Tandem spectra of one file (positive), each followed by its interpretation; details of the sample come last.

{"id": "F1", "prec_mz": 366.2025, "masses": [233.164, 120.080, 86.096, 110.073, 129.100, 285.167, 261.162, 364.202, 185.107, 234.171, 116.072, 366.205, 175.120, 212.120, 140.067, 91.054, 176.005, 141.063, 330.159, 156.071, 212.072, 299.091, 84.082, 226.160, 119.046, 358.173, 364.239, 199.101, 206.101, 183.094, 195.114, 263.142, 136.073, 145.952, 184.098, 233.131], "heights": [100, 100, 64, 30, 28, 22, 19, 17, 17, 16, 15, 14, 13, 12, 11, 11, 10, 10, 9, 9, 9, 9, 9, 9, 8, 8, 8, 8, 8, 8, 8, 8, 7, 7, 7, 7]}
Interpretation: Tentatively Leu-Ser-Phe, CC(C)CC(N)C(=O)NC(CO)C(=O)NC(Cc1ccccc1)C(=O)O or a related isomer (C18H27N3O5, [M+H]+). Likely class: Polypeptides. A better scan would help confirm this. Confidence 0.52. tR 1.8 min.
Possible structures for C18H27N3O5 [M+H]+ (probability): 0.29 Leu-Ser-Phe, CC(C)CC(N)C(=O)NC(CO)C(=O)NC(Cc1ccccc1)C(=O)O | 0.09 Ile-Ser-Phe, CCC(C)C(N)C(=O)NC(CO)C(=O)NC(Cc1ccccc1)C(=O)O | 0.62 not listed

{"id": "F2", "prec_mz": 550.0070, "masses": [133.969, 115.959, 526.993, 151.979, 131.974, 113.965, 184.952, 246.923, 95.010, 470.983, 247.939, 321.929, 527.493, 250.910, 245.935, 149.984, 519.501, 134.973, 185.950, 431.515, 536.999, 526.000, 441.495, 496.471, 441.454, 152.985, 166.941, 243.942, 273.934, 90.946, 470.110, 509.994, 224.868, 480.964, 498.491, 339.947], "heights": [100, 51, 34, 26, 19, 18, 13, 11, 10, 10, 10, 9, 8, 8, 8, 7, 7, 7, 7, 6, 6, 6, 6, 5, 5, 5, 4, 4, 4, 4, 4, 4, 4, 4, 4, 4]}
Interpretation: Reads as inorganic or metal-containing ion. Confidence 0.80. tR 12.7 min.

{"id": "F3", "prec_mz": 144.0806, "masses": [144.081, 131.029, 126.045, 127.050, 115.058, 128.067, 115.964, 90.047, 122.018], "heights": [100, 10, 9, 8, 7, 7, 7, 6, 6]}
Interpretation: Tentative composition C10H10N+. tR 3.2 min.

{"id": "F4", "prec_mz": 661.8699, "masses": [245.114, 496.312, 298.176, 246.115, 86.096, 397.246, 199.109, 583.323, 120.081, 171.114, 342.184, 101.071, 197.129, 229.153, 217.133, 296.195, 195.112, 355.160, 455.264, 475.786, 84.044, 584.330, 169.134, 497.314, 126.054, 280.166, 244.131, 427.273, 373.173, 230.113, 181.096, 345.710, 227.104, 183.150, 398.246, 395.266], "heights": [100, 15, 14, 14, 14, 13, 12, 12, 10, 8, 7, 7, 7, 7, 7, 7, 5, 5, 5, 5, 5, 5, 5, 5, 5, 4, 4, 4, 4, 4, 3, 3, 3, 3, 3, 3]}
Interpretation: Small ions: 101.071 C4H9N2O+, 86.096 C5H12N+. tR 2.8 min.

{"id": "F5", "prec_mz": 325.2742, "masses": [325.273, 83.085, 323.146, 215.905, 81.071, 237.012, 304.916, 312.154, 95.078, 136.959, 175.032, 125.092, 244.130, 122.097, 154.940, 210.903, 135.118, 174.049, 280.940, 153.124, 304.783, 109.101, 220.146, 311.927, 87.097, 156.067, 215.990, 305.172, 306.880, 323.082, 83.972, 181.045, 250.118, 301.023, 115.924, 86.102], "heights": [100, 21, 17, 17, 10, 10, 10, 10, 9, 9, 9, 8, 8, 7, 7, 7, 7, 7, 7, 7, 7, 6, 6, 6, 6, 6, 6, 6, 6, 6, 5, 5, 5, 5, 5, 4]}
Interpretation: Tentative composition C20H37O3+. Possibly formed in the source. tR 4.5 min.

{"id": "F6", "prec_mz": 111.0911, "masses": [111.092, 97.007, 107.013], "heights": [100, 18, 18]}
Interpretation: Tentative composition C6H11N2+. A better scan would help confirm this. tR 9.8 min.

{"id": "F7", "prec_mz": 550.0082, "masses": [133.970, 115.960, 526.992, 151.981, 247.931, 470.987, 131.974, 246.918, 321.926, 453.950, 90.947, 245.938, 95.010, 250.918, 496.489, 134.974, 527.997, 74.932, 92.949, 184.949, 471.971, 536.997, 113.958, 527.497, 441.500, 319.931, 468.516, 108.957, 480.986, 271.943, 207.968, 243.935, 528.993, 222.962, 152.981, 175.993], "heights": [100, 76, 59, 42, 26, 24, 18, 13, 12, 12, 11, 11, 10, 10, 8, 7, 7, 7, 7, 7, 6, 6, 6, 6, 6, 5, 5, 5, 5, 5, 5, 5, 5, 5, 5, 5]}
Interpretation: Reads as inorganic or metal-containing ion. Confidence 0.80. tR 10.2 min.

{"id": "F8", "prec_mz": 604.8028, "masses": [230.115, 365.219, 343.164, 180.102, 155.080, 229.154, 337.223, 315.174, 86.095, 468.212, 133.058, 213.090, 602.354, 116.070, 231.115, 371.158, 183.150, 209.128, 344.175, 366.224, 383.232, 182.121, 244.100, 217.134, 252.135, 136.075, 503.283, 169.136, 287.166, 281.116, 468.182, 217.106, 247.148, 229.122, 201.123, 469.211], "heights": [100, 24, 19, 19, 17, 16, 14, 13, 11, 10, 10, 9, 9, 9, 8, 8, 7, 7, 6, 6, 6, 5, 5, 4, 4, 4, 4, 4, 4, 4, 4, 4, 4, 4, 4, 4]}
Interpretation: Small ions: 116.070 C5H10NO2+, 86.095 C5H12N+. tR 3.0 min.

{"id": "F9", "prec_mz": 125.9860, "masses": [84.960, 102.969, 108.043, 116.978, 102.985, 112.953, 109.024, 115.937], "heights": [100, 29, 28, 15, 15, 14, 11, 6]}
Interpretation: Reads as calcium adduct ion (CaC3H4NO2+). Confidence 0.65. tR 12.8 min.

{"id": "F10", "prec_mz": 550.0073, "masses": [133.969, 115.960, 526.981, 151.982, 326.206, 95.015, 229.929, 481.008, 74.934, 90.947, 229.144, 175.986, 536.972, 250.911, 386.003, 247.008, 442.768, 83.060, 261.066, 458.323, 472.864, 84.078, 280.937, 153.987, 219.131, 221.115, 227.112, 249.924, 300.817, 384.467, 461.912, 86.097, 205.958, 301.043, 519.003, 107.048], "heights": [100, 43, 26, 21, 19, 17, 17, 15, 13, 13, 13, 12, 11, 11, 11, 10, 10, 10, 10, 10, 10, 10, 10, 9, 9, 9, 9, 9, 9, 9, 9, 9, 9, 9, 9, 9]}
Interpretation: Reads as inorganic or metal-containing ion. A better scan would help confirm this. Confidence 0.71. tR 11.2 min.

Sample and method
Species: Escherichia coli
Mass spectrometer: maXis 4G
Sample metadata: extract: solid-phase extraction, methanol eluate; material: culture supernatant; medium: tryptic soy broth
Project: AMG Bloom Attack
Repository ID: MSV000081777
